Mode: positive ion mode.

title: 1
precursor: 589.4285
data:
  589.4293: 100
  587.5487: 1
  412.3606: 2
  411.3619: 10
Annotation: Tentatively CCCCCCCCCCCCCCOCCOCCOCCOCCOCCOCCOCCOCCO or a related isomer (C30H62O9, [M+Na]+). This scan alone may not settle the call. Estimated probability 0.58. tR 9.8 min.
Structure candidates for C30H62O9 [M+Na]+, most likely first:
CCCCCCCCCCCCCCOCCOCCOCCOCCOCCOCCOCCOCCO: 0.58
not listed: 0.42

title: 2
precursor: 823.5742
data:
  823.5750: 100  # C41H84NaO14+ precursor
  739.4744: 1  # C35H72NaO14+
  738.9790: 1
  738.4705: 1
  177.1114: 1  # C8H17O4+
Annotation: Likely formula C41H84O14 ([M+Na]+, ion C41H84NaO14+). Class: Organooxygen compounds. This ion alone may not settle the call. Estimated probability 0.82. tR 10.1 min.

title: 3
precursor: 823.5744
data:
  823.5748: 100  # C41H84NaO14+ precursor
  738.4709: 1
  177.1114: 1  # C8H17O4+
Annotation: Likely formula C41H84O14 ([M+Na]+, ion C41H84NaO14+). This ion alone may not settle the call. Estimated probability 0.80. tR 10.1 min.

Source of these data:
Source given for the study: Homo sapiens
MS platform: maXis
Material: child mattress dust
Health: no asthma
Project: Mattress Dust
Accession: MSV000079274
